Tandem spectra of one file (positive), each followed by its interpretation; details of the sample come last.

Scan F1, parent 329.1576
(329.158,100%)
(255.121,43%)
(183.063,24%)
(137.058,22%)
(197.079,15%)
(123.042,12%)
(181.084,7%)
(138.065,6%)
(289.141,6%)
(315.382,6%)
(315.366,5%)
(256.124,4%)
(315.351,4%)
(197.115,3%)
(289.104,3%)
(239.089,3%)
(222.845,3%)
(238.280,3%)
Ion C14H26NaO7+, likely [M+Na]+ of C14H26O7; structure open. Retention time: 633 s.
Peak formulas, by exact mass: 329.158 precursor; 255.121 C11H20NaO5+; 239.089 C10H16NaO5+; 197.115 C9H18NaO3+; 197.079 C8H14NaO4+; 183.063 C7H12NaO4+; 181.084 C8H14NaO3+; 137.058 C6H10NaO2+; 123.042 C5H8NaO2+

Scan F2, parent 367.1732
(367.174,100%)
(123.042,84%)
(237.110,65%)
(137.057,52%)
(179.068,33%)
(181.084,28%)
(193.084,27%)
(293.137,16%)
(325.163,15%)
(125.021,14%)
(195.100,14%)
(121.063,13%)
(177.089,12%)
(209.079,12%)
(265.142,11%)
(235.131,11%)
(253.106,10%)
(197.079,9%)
Ion C17H28NaO7+, likely [M+Na]+ of C17H28O7; structure open. Retention time: 640 s.
Peak formulas, by exact mass: 367.174 precursor; 325.163 C15H26NaO6+; 253.106 C11H18NaO5+; 237.110 C11H18NaO4+; 235.131 C12H20NaO3+; 209.079 C9H14NaO4+; 197.079 C8H14NaO4+; 195.100 C9H16NaO3+; 193.084 C9H14NaO3+; 181.084 C8H14NaO3+; 179.068 C8H12NaO3+; 177.089 C9H14NaO2+; 137.057 C6H10NaO2+; 125.021 C4H6NaO3+; 123.042 C5H8NaO2+; 121.063 C6H10NaO+

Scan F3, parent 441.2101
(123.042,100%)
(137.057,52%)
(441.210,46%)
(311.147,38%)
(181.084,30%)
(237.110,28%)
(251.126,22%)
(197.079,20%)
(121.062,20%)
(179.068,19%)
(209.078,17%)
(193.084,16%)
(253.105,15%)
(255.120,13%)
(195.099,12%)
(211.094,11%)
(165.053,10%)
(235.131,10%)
Ion C20H34NaO9+, likely [M+Na]+ of C20H34O9; structure open. Retention time: 642 s.
Peak formulas, by exact mass: 441.210 precursor; 255.120 C11H20NaO5+; 253.105 C11H18NaO5+; 251.126 C12H20NaO4+; 237.110 C11H18NaO4+; 235.131 C12H20NaO3+; 211.094 C9H16NaO4+; 209.078 C9H14NaO4+; 197.079 C8H14NaO4+; 195.099 C9H16NaO3+; 193.084 C9H14NaO3+; 181.084 C8H14NaO3+; 179.068 C8H12NaO3+; 165.053 C7H10NaO3+; 137.057 C6H10NaO2+; 123.042 C5H8NaO2+; 121.062 C6H10NaO+

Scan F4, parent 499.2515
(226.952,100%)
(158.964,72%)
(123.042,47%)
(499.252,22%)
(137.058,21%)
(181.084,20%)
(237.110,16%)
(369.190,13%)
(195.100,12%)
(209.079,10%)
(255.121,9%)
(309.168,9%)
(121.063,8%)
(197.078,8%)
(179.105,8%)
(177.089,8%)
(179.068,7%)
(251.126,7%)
Ion formula probably C23H40NaO10+. Much of the strong signal is not assigned to this ion. Retention time: 643 s.

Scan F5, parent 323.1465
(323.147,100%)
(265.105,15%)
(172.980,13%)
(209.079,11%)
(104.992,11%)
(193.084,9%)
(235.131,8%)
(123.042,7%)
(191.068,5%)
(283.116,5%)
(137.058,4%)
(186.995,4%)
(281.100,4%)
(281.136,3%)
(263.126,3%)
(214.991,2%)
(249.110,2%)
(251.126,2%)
Ion formula probably C15H24NaO6+. Retention time: 645 s.
Peak formulas, by exact mass: 323.147 precursor; 281.136 C13H22NaO5+; 281.100 C12H18NaO6+; 265.105 C12H18NaO5+; 263.126 C13H20NaO4+; 251.126 C12H20NaO4+; 249.110 C12H18NaO4+; 235.131 C12H20NaO3+; 209.079 C9H14NaO4+; 193.084 C9H14NaO3+; 191.068 C9H12NaO3+; 137.058 C6H10NaO2+; 123.042 C5H8NaO2+

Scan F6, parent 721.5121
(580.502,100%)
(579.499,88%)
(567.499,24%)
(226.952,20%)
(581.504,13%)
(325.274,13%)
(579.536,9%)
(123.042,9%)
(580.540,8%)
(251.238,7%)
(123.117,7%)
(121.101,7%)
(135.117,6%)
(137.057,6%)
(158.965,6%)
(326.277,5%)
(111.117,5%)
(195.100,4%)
Ion formula probably C37H74N2O9P+. This ion alone may not settle the call. Retention time: 645 s.

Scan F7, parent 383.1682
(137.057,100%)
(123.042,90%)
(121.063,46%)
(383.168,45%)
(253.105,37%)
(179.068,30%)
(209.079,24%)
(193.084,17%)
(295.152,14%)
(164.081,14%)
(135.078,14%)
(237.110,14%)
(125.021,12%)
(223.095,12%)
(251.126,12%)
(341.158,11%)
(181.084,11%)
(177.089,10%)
Ion C17H28NaO8+, likely [M+Na]+ of C17H28O8; structure open. Retention time: 646 s.
Peak formulas, by exact mass: 383.168 precursor; 341.158 C15H26NaO7+; 295.152 C14H24NaO5+; 253.105 C11H18NaO5+; 251.126 C12H20NaO4+; 237.110 C11H18NaO4+; 223.095 C10H16NaO4+; 209.079 C9H14NaO4+; 193.084 C9H14NaO3+; 181.084 C8H14NaO3+; 179.068 C8H12NaO3+; 177.089 C9H14NaO2+; 137.057 C6H10NaO2+; 135.078 C7H12NaO+; 125.021 C4H6NaO3+; 123.042 C5H8NaO2+; 121.063 C6H10NaO+

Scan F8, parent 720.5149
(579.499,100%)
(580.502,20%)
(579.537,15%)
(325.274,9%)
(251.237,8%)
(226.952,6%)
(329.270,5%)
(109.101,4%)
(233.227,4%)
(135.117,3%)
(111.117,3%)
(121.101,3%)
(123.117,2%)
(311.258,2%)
Ion formula probably C38H75NO9P+. Retention time: 648 s.
Peak formulas, by exact mass: 579.537 C37H71O4+; 579.499 C36H67O5+; 329.270 C19H37O4+; 325.274 C20H37O3+; 251.237 C17H31O+

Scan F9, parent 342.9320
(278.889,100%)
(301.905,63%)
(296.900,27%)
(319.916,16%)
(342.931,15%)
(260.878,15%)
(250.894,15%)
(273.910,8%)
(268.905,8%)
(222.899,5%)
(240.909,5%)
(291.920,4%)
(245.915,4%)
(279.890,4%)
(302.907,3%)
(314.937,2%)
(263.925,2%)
Reads as inorganic or metal-containing ion. Retention time: 657 s.

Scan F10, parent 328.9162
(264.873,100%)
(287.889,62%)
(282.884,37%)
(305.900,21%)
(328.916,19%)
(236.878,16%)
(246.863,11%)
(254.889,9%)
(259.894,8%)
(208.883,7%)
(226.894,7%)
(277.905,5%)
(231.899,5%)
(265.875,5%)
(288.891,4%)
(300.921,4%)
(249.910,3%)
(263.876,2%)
Reads as inorganic or metal-containing ion. Retention time: 658 s.

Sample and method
Species: Streptomyces sp.
MS platform: Q Exactive
Sample metadata: medium: ISP-2 agar; extract: methanol; material: culture extract; time: 14 days; method: C18 reversed phase, positive mode DDA, Q Exactive
Dataset: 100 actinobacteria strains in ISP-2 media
